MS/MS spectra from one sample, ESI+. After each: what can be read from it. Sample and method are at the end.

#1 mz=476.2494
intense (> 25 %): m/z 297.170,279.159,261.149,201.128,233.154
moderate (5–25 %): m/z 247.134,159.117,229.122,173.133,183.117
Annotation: Candidate ion formulas, none certain: C22H38NO10+ (score 0.83, explains 91%). If right, neutral C22H34O10, [M+NH4]+. Assuming C22H38NO10+: assigned ions: 297.170 C16H25O5+, 279.159 C16H23O4+, 261.149 C16H21O3+, 247.134 C15H19O3+, 233.154 C15H21O2+, 229.122 C15H17O2+, 201.128 C14H17O+, 183.117 C14H15+, 173.133 C13H17+, 159.117 C12H15+.

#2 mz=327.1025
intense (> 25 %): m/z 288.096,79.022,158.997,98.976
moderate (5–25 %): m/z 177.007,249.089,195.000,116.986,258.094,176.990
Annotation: No annotation.

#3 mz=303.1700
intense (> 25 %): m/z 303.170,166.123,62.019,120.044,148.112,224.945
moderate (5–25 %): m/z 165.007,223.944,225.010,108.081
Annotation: Fragments with one fitting formula: 166.123 C10H16NO+, 148.112 C10H14N+, 108.081 C7H10N+.

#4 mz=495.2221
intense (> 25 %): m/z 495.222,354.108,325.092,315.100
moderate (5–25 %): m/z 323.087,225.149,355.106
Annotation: Ion formula probably C25H35O10+. This scan alone may not settle the call.

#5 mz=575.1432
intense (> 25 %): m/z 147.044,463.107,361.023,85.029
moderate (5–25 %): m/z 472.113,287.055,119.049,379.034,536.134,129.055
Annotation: Fragments with one fitting formula: 129.055 C6H9O3+, 85.029 C4H5O2+.

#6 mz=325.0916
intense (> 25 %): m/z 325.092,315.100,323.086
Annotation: Ion formula C15H17O8+; adduct and structure open. This scan alone may not settle the call. Some main peaks are unassigned, so the spectrum may be mixed.

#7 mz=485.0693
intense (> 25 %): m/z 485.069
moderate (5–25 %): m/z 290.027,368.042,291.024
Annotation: Ion formula C21H18NaO12+; adduct and structure open. This scan alone may not settle the call.

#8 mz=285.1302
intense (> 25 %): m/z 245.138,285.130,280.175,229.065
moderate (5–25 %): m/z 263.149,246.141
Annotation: Ion formula C12H22NaO6+; adduct and structure open. This ion alone may not settle the call.

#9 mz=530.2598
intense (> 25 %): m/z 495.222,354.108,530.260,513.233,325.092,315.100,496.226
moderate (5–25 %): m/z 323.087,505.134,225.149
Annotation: Losses from the precursor: NH3 to 513.233, H2O + NH3 to 495.222. Candidate ion formulas, none certain: C22H42N3NaO8P+ (score 0.13, explains 69%).

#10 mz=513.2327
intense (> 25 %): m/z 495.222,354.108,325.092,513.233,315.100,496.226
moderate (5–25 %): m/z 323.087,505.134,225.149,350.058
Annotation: Ion formula probably C25H37O11+. This ion alone may not settle the call.

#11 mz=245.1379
intense (> 25 %): m/z 245.138 [precursor],227.127 [C12H19O4+ (H2O lost)],229.065
Annotation: Ion formula C12H21O5+; adduct and structure open. May be an in-source fragment.

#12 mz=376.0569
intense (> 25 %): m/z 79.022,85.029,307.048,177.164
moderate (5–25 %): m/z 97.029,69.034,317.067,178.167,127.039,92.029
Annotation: Fragments with one fitting formula: 127.039 C6H7O3+, 97.029 C5H5O2+, 85.029 C4H5O2+, 69.034 C4H5O+. Candidate ion formulas, none certain: C11H19KN3O7S+ (score 0.08, explains 82%).

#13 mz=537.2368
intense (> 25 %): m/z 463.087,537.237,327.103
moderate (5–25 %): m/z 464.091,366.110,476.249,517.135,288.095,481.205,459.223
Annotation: Ion formula C23H38NO13+; adduct and structure open. What was isolated is the M+1 isotope of that ion.

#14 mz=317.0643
intense (> 25 %): m/z 317.066 [precursor],302.042 [C15H10O7+•]
moderate (5–25 %): m/z 92.031
Annotation: Ion formula C16H13O7+; adduct and structure open.

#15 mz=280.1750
intense (> 25 %): m/z 245.138 [C12H21O5+ (H2O + NH3 lost)],280.175 [precursor],229.065
moderate (5–25 %): m/z 263.149 [C12H23O6+ (NH3 lost)],246.141
Annotation: Ion formula probably C12H26NO6+.
